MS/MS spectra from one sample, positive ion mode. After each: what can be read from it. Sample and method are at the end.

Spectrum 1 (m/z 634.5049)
69.071|11 "C5H9+", 81.071|21 "C6H9+", 93.071|10 "C7H9+", 95.086|23 "C7H11+", 107.086|14 "C8H11+", 109.102|12 "C8H13+", 123.118|11 "C9H15+", 135.117|9 "C10H15+", 143.107|9 "C8H15O2+", 145.102|13 "C11H13+", 147.118|14 "C11H15+", 157.103|22 "C12H13+", 159.118|20 "C12H15+", 189.113|10 "C9H17O4+", 381.353|13 "C28H45+", 393.354|46, 411.364|100 "C29H47O+", 427.357|12 "C29H47O2+"
Assignment: Best ion formula, uncertain: C38H68NO6+. Eluted at 7.4 min.

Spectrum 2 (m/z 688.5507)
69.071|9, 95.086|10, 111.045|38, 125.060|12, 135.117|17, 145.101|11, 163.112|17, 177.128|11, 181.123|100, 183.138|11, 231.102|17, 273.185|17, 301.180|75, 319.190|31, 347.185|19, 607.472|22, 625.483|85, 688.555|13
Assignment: Candidate ion formulas, none certain: C42H74NO6+, score 0.87. The first would be C42H70O6 as [M+NH4]+. Under C42H74NO6+: main product ions: 625.483 C40H65O5+, 607.472 C40H63O4+, 347.185 C20H27O5+, 319.190 C19H27O4+, 301.180 C19H25O3+, 273.185 C18H25O2+, 231.102 C14H15O3+, 183.138 C11H19O2+, 181.123 C11H17O2+, 177.128 C12H17O+, 163.112 C11H15O+, 145.101 C11H13+, 135.117 C10H15+, 125.060 C7H9O2+, 111.045 C6H7O2+, 95.086 C7H11+, 69.071 C5H9+. Eluted at 7.6 min.

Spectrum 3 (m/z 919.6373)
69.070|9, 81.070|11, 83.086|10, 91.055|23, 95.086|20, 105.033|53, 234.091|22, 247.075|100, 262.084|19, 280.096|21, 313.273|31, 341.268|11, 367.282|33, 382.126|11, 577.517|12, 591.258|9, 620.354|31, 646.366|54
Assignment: By mass alone: 95.086 C7H11+, 91.055 C7H7+, 83.086 C6H11+, 81.070 C6H9+, 69.070 C5H9+. Often a marker: 91.055 (benzyl or tropylium); isomers are possible. Eluted at 8.1 min.

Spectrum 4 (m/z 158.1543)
58.066|32 "C3H8N+", 77.974|1, 85.066|4 "C5H9O+ (loss of C4H11N)", 102.092|4 "C5H12NO+ (loss of C4H8)", 123.117|4 "C9H15+ (loss of H2O + NH3)", 158.154|100 "C9H20NO+ (precursor)"
Assignment: Tentatively 2,2,6,6-Tetramethyl-4-piperidinol, CC1(C)CC(O)CC(C)(C)N1 (C9H19NO, [M+H]+). Class: Piperidines. A better scan would help confirm this. Eluted at 8.5 min.
Candidates for C9H19NO [M+H]+, with the chance of each: 0.56 2,2,6,6-Tetramethyl-4-piperidinol, CC1(C)CC(O)CC(C)(C)N1 | 0.03 2,2,5,6-tetramethylpiperidin-4-ol, CC1NC(C)(C)CC(O)C1C | 0.41 not listed

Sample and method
Source: Carissa bispinosa
MS platform: Q Exactive
Extract: ethyl acetate (100%)
Material: leaves
Method: Q Exactive, reverse phase C18, ESI positive
Dataset: sdiv ecometabolomics toydataset
MassIVE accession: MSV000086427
